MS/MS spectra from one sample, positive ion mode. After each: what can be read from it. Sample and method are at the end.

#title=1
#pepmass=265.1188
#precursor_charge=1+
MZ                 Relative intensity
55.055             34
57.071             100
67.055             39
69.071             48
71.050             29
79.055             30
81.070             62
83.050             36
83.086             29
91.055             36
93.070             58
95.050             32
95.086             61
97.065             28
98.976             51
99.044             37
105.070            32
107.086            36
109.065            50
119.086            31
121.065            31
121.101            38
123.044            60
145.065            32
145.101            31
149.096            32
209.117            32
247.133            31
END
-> The ion is C13H17N2O4+. This scan alone may not settle the call. RT 0.6 min.
Peak assignments: m/z 55.055 C4H7+; m/z 57.071 C4H9+; m/z 67.055 C5H7+; m/z 69.071 C5H9+; m/z 71.050 C4H7O+; m/z 79.055 C6H7+; m/z 81.070 C6H9+; m/z 83.050 C5H7O+; m/z 83.086 C6H11+; m/z 91.055 C7H7+; m/z 93.070 C7H9+; m/z 95.050 C6H7O+; m/z 95.086 C7H11+; m/z 97.065 C6H9O+; m/z 99.044 C5H7O2+; m/z 105.070 C8H9+; m/z 107.086 C8H11+; m/z 109.065 C7H9O+; m/z 119.086 C9H11+; m/z 121.065 C8H9O+; m/z 121.101 C9H13+; m/z 123.044 C7H7O2+; m/z 145.065 C10H9O+; m/z 145.101 C11H13+; m/z 149.096 C10H13O+; m/z 209.117 C12H17O3+ (loss of CN2O)

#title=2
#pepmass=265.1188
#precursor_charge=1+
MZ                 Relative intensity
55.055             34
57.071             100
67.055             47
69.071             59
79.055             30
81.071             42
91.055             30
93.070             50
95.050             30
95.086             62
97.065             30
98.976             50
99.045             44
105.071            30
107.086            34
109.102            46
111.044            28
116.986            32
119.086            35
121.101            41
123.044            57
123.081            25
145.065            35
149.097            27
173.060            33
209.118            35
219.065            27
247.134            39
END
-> The ion is C13H17N2O4+. This scan alone may not settle the call. RT 0.7 min.
Peak assignments: m/z 55.055 C4H7+; m/z 57.071 C4H9+; m/z 67.055 C5H7+; m/z 69.071 C5H9+; m/z 79.055 C6H7+; m/z 81.071 C6H9+; m/z 91.055 C7H7+; m/z 93.070 C7H9+; m/z 95.050 C6H7O+; m/z 95.086 C7H11+; m/z 97.065 C6H9O+; m/z 99.045 C5H7O2+; m/z 105.071 C8H9+; m/z 107.086 C8H11+; m/z 109.102 C8H13+; m/z 111.044 C6H7O2+; m/z 119.086 C9H11+; m/z 121.101 C9H13+; m/z 123.044 C7H7O2+; m/z 123.081 C8H11O+; m/z 145.065 C10H9O+; m/z 149.097 C10H13O+; m/z 173.060 C11H9O2+ (loss of C2H8N2O2); m/z 209.118 C12H17O3+ (loss of CN2O); m/z 219.065 C12H11O4+ (loss of CH6N2)

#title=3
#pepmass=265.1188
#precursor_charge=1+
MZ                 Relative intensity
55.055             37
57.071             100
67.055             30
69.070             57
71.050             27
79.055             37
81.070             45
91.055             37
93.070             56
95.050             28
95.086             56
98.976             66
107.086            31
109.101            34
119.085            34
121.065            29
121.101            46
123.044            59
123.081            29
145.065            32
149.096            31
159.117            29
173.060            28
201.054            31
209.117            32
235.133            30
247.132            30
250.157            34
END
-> The ion is C13H17N2O4+. This scan alone may not settle the call. RT 0.7 min.
Peak assignments: m/z 55.055 C4H7+; m/z 57.071 C4H9+; m/z 67.055 C5H7+; m/z 69.070 C5H9+; m/z 71.050 C4H7O+; m/z 79.055 C6H7+; m/z 81.070 C6H9+; m/z 91.055 C7H7+; m/z 93.070 C7H9+; m/z 95.050 C6H7O+; m/z 95.086 C7H11+; m/z 107.086 C8H11+; m/z 109.101 C8H13+; m/z 119.085 C9H11+; m/z 121.065 C8H9O+; m/z 121.101 C9H13+; m/z 123.044 C7H7O2+; m/z 123.081 C8H11O+; m/z 145.065 C10H9O+; m/z 149.096 C10H13O+; m/z 159.117 C12H15+; m/z 173.060 C11H9O2+ (loss of C2H8N2O2); m/z 201.054 C12H9O3+ (loss of CH8N2O); m/z 209.117 C12H17O3+ (loss of CN2O)

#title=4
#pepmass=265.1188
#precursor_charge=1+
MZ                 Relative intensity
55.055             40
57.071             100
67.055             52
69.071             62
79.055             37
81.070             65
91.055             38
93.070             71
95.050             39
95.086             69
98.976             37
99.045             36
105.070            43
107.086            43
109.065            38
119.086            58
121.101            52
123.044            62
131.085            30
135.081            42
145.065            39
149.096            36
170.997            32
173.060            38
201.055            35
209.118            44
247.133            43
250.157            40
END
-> The ion is C13H17N2O4+. This scan alone may not settle the call. RT 0.7 min.
Peak assignments: m/z 55.055 C4H7+; m/z 57.071 C4H9+; m/z 67.055 C5H7+; m/z 69.071 C5H9+; m/z 79.055 C6H7+; m/z 81.070 C6H9+; m/z 91.055 C7H7+; m/z 93.070 C7H9+; m/z 95.050 C6H7O+; m/z 95.086 C7H11+; m/z 99.045 C5H7O2+; m/z 105.070 C8H9+; m/z 107.086 C8H11+; m/z 109.065 C7H9O+; m/z 119.086 C9H11+; m/z 121.101 C9H13+; m/z 123.044 C7H7O2+; m/z 131.085 C10H11+; m/z 135.081 C9H11O+; m/z 145.065 C10H9O+; m/z 149.096 C10H13O+; m/z 173.060 C11H9O2+ (loss of C2H8N2O2); m/z 201.055 C12H9O3+ (loss of CH8N2O); m/z 209.118 C12H17O3+ (loss of CN2O)

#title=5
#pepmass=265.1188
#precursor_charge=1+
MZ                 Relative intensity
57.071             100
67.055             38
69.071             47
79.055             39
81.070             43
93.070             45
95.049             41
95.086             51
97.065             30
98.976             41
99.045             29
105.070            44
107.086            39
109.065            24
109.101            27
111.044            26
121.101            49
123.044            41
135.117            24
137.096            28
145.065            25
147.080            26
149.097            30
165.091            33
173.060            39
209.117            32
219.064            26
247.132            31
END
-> The ion is C13H17N2O4+. This scan alone may not settle the call. RT 0.7 min.
Peak assignments: m/z 57.071 C4H9+; m/z 67.055 C5H7+; m/z 69.071 C5H9+; m/z 79.055 C6H7+; m/z 81.070 C6H9+; m/z 93.070 C7H9+; m/z 95.049 C6H7O+; m/z 95.086 C7H11+; m/z 97.065 C6H9O+; m/z 99.045 C5H7O2+; m/z 105.070 C8H9+; m/z 107.086 C8H11+; m/z 109.065 C7H9O+; m/z 109.101 C8H13+; m/z 111.044 C6H7O2+; m/z 121.101 C9H13+; m/z 123.044 C7H7O2+; m/z 135.117 C10H15+; m/z 137.096 C9H13O+; m/z 145.065 C10H9O+; m/z 147.080 C10H11O+; m/z 149.097 C10H13O+; m/z 165.091 C10H13O2+; m/z 173.060 C11H9O2+ (loss of C2H8N2O2); m/z 209.117 C12H17O3+ (loss of CN2O); m/z 219.064 C12H11O4+ (loss of CH6N2)

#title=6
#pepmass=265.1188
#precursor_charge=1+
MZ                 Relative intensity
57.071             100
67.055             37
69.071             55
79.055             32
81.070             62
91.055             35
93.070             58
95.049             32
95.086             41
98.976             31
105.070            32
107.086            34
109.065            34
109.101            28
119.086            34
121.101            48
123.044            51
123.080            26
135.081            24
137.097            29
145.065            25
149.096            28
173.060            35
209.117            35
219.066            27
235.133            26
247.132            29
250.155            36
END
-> The ion is C13H17N2O4+. This scan alone may not settle the call. RT 0.7 min.
Peak assignments: m/z 57.071 C4H9+; m/z 67.055 C5H7+; m/z 69.071 C5H9+; m/z 79.055 C6H7+; m/z 81.070 C6H9+; m/z 91.055 C7H7+; m/z 93.070 C7H9+; m/z 95.049 C6H7O+; m/z 95.086 C7H11+; m/z 105.070 C8H9+; m/z 107.086 C8H11+; m/z 109.065 C7H9O+; m/z 109.101 C8H13+; m/z 119.086 C9H11+; m/z 121.101 C9H13+; m/z 123.044 C7H7O2+; m/z 123.080 C8H11O+; m/z 135.081 C9H11O+; m/z 137.097 C9H13O+; m/z 145.065 C10H9O+; m/z 149.096 C10H13O+; m/z 173.060 C11H9O2+ (loss of C2H8N2O2); m/z 209.117 C12H17O3+ (loss of CN2O); m/z 219.066 C12H11O4+ (loss of CH6N2)

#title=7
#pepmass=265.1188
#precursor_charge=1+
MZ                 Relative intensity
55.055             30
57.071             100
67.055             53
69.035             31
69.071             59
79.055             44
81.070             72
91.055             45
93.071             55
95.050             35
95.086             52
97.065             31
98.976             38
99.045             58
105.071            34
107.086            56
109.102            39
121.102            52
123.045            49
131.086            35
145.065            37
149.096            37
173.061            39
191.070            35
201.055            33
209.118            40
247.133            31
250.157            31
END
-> The ion is C13H17N2O4+. This scan alone may not settle the call. RT 0.7 min.
Peak assignments: m/z 55.055 C4H7+; m/z 57.071 C4H9+; m/z 67.055 C5H7+; m/z 69.035 C4H5O+; m/z 69.071 C5H9+; m/z 79.055 C6H7+; m/z 81.070 C6H9+; m/z 91.055 C7H7+; m/z 93.071 C7H9+; m/z 95.050 C6H7O+; m/z 95.086 C7H11+; m/z 97.065 C6H9O+; m/z 99.045 C5H7O2+; m/z 105.071 C8H9+; m/z 107.086 C8H11+; m/z 109.102 C8H13+; m/z 121.102 C9H13+; m/z 123.045 C7H7O2+; m/z 131.086 C10H11+; m/z 145.065 C10H9O+; m/z 149.096 C10H13O+; m/z 191.070 C11H11O3+ (loss of C2H6N2O); m/z 201.055 C12H9O3+ (loss of CH8N2O); m/z 209.118 C12H17O3+ (loss of CN2O)

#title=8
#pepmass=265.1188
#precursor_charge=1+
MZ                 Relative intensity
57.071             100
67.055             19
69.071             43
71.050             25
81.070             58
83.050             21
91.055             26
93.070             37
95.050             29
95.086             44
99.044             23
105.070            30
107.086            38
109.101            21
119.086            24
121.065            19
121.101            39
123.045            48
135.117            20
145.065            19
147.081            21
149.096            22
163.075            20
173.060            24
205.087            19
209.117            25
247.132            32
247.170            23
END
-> The ion is C13H17N2O4+. This scan alone may not settle the call. RT 0.7 min.
Peak assignments: m/z 57.071 C4H9+; m/z 67.055 C5H7+; m/z 69.071 C5H9+; m/z 71.050 C4H7O+; m/z 81.070 C6H9+; m/z 83.050 C5H7O+; m/z 91.055 C7H7+; m/z 93.070 C7H9+; m/z 95.050 C6H7O+; m/z 95.086 C7H11+; m/z 99.044 C5H7O2+; m/z 105.070 C8H9+; m/z 107.086 C8H11+; m/z 109.101 C8H13+; m/z 119.086 C9H11+; m/z 121.065 C8H9O+; m/z 121.101 C9H13+; m/z 123.045 C7H7O2+; m/z 135.117 C10H15+; m/z 145.065 C10H9O+; m/z 147.081 C10H11O+; m/z 149.096 C10H13O+; m/z 163.075 C10H11O2+; m/z 173.060 C11H9O2+ (loss of C2H8N2O2); m/z 205.087 C12H13O3+ (loss of CH4N2O); m/z 209.117 C12H17O3+ (loss of CN2O)

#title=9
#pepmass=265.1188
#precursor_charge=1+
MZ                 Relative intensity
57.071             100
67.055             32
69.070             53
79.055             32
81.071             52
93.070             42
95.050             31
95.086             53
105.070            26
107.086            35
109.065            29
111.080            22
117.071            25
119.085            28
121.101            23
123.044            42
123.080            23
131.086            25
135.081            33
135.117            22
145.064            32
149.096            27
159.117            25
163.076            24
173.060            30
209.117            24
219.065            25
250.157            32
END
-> The ion is C13H17N2O4+. This scan alone may not settle the call. RT 0.7 min.
Peak assignments: m/z 57.071 C4H9+; m/z 67.055 C5H7+; m/z 69.070 C5H9+; m/z 79.055 C6H7+; m/z 81.071 C6H9+; m/z 93.070 C7H9+; m/z 95.050 C6H7O+; m/z 95.086 C7H11+; m/z 105.070 C8H9+; m/z 107.086 C8H11+; m/z 109.065 C7H9O+; m/z 111.080 C7H11O+; m/z 117.071 C9H9+; m/z 119.085 C9H11+; m/z 121.101 C9H13+; m/z 123.044 C7H7O2+; m/z 123.080 C8H11O+; m/z 131.086 C10H11+; m/z 135.081 C9H11O+; m/z 135.117 C10H15+; m/z 145.064 C10H9O+; m/z 149.096 C10H13O+; m/z 159.117 C12H15+; m/z 163.076 C10H11O2+; m/z 173.060 C11H9O2+ (loss of C2H8N2O2); m/z 209.117 C12H17O3+ (loss of CN2O); m/z 219.065 C12H11O4+ (loss of CH6N2)

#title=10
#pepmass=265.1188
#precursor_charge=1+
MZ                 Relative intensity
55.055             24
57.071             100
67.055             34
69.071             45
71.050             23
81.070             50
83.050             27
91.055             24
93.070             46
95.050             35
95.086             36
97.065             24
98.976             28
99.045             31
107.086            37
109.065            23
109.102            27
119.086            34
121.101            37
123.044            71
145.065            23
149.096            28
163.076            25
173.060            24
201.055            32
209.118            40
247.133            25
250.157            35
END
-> The ion is C13H17N2O4+. This scan alone may not settle the call. RT 0.7 min.
Peak assignments: m/z 55.055 C4H7+; m/z 57.071 C4H9+; m/z 67.055 C5H7+; m/z 69.071 C5H9+; m/z 71.050 C4H7O+; m/z 81.070 C6H9+; m/z 83.050 C5H7O+; m/z 91.055 C7H7+; m/z 93.070 C7H9+; m/z 95.050 C6H7O+; m/z 95.086 C7H11+; m/z 97.065 C6H9O+; m/z 99.045 C5H7O2+; m/z 107.086 C8H11+; m/z 109.065 C7H9O+; m/z 109.102 C8H13+; m/z 119.086 C9H11+; m/z 121.101 C9H13+; m/z 123.044 C7H7O2+; m/z 145.065 C10H9O+; m/z 149.096 C10H13O+; m/z 163.076 C10H11O2+; m/z 173.060 C11H9O2+ (loss of C2H8N2O2); m/z 201.055 C12H9O3+ (loss of CH8N2O); m/z 209.118 C12H17O3+ (loss of CN2O)

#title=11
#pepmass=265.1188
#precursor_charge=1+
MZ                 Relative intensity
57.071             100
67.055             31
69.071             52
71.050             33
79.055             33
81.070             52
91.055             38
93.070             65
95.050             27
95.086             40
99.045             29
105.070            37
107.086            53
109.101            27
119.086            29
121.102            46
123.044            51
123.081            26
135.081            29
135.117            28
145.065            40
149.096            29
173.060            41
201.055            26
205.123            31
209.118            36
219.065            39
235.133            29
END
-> The ion is C13H17N2O4+. This scan alone may not settle the call. RT 0.7 min.
Peak assignments: m/z 57.071 C4H9+; m/z 67.055 C5H7+; m/z 69.071 C5H9+; m/z 71.050 C4H7O+; m/z 79.055 C6H7+; m/z 81.070 C6H9+; m/z 91.055 C7H7+; m/z 93.070 C7H9+; m/z 95.050 C6H7O+; m/z 95.086 C7H11+; m/z 99.045 C5H7O2+; m/z 105.070 C8H9+; m/z 107.086 C8H11+; m/z 109.101 C8H13+; m/z 119.086 C9H11+; m/z 121.102 C9H13+; m/z 123.044 C7H7O2+; m/z 123.081 C8H11O+; m/z 135.081 C9H11O+; m/z 135.117 C10H15+; m/z 145.065 C10H9O+; m/z 149.096 C10H13O+; m/z 173.060 C11H9O2+ (loss of C2H8N2O2); m/z 201.055 C12H9O3+ (loss of CH8N2O); m/z 209.118 C12H17O3+ (loss of CN2O); m/z 219.065 C12H11O4+ (loss of CH6N2)

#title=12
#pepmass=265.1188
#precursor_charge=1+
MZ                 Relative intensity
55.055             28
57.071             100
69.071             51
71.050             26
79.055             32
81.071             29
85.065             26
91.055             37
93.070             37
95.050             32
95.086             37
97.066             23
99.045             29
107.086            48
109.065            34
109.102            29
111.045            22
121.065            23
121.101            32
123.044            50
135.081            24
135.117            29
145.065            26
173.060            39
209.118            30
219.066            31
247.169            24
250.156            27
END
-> The ion is C13H17N2O4+. This scan alone may not settle the call. RT 0.8 min.
Peak assignments: m/z 55.055 C4H7+; m/z 57.071 C4H9+; m/z 69.071 C5H9+; m/z 71.050 C4H7O+; m/z 79.055 C6H7+; m/z 81.071 C6H9+; m/z 85.065 C5H9O+; m/z 91.055 C7H7+; m/z 93.070 C7H9+; m/z 95.050 C6H7O+; m/z 95.086 C7H11+; m/z 97.066 C6H9O+; m/z 99.045 C5H7O2+; m/z 107.086 C8H11+; m/z 109.065 C7H9O+; m/z 109.102 C8H13+; m/z 111.045 C6H7O2+; m/z 121.065 C8H9O+; m/z 121.101 C9H13+; m/z 123.044 C7H7O2+; m/z 135.081 C9H11O+; m/z 135.117 C10H15+; m/z 145.065 C10H9O+; m/z 173.060 C11H9O2+ (loss of C2H8N2O2); m/z 209.118 C12H17O3+ (loss of CN2O); m/z 219.066 C12H11O4+ (loss of CH6N2)

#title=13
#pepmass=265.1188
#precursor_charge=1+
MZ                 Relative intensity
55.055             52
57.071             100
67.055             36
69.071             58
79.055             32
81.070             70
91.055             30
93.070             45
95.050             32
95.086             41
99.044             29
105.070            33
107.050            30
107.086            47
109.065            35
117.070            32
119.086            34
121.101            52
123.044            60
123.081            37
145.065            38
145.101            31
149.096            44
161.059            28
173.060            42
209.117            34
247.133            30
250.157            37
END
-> The ion is C13H17N2O4+. This scan alone may not settle the call. RT 0.8 min.
Peak assignments: m/z 55.055 C4H7+; m/z 57.071 C4H9+; m/z 67.055 C5H7+; m/z 69.071 C5H9+; m/z 79.055 C6H7+; m/z 81.070 C6H9+; m/z 91.055 C7H7+; m/z 93.070 C7H9+; m/z 95.050 C6H7O+; m/z 95.086 C7H11+; m/z 99.044 C5H7O2+; m/z 105.070 C8H9+; m/z 107.050 C7H7O+; m/z 107.086 C8H11+; m/z 109.065 C7H9O+; m/z 117.070 C9H9+; m/z 119.086 C9H11+; m/z 121.101 C9H13+; m/z 123.044 C7H7O2+; m/z 123.081 C8H11O+; m/z 145.065 C10H9O+; m/z 145.101 C11H13+; m/z 149.096 C10H13O+; m/z 161.059 C10H9O2+; m/z 173.060 C11H9O2+ (loss of C2H8N2O2); m/z 209.117 C12H17O3+ (loss of CN2O)

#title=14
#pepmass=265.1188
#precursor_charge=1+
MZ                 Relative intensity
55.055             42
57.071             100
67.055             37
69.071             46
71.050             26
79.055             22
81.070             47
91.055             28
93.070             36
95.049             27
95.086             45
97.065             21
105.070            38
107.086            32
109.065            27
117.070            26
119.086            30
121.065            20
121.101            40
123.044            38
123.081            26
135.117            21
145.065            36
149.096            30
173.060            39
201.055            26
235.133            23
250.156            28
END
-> The ion is C13H17N2O4+. This scan alone may not settle the call. RT 0.8 min.
Peak assignments: m/z 55.055 C4H7+; m/z 57.071 C4H9+; m/z 67.055 C5H7+; m/z 69.071 C5H9+; m/z 71.050 C4H7O+; m/z 79.055 C6H7+; m/z 81.070 C6H9+; m/z 91.055 C7H7+; m/z 93.070 C7H9+; m/z 95.049 C6H7O+; m/z 95.086 C7H11+; m/z 97.065 C6H9O+; m/z 105.070 C8H9+; m/z 107.086 C8H11+; m/z 109.065 C7H9O+; m/z 117.070 C9H9+; m/z 119.086 C9H11+; m/z 121.065 C8H9O+; m/z 121.101 C9H13+; m/z 123.044 C7H7O2+; m/z 123.081 C8H11O+; m/z 135.117 C10H15+; m/z 145.065 C10H9O+; m/z 149.096 C10H13O+; m/z 173.060 C11H9O2+ (loss of C2H8N2O2); m/z 201.055 C12H9O3+ (loss of CH8N2O)

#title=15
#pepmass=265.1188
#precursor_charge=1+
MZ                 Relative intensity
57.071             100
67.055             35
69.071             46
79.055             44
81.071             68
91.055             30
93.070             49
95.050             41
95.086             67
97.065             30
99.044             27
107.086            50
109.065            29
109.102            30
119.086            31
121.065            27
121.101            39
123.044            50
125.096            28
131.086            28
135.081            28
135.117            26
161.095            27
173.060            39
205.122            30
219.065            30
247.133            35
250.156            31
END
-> The ion is C13H17N2O4+. This scan alone may not settle the call. RT 0.8 min.
Peak assignments: m/z 57.071 C4H9+; m/z 67.055 C5H7+; m/z 69.071 C5H9+; m/z 79.055 C6H7+; m/z 81.071 C6H9+; m/z 91.055 C7H7+; m/z 93.070 C7H9+; m/z 95.050 C6H7O+; m/z 95.086 C7H11+; m/z 97.065 C6H9O+; m/z 99.044 C5H7O2+; m/z 107.086 C8H11+; m/z 109.065 C7H9O+; m/z 109.102 C8H13+; m/z 119.086 C9H11+; m/z 121.065 C8H9O+; m/z 121.101 C9H13+; m/z 123.044 C7H7O2+; m/z 125.096 C8H13O+; m/z 131.086 C10H11+; m/z 135.081 C9H11O+; m/z 135.117 C10H15+; m/z 161.095 C11H13O+; m/z 173.060 C11H9O2+ (loss of C2H8N2O2); m/z 219.065 C12H11O4+ (loss of CH6N2)

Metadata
Source given for the study: chemicals
Instrument: Q Exactive Plus
Preparation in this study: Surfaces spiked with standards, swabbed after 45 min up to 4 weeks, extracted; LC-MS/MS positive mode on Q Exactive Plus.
This injection: time: 10080 min; material: cyclobenzaprine; dose: 0.01 uM; setting: Metal surface
Dataset: Swabbing Project Massive Documents data
Accession: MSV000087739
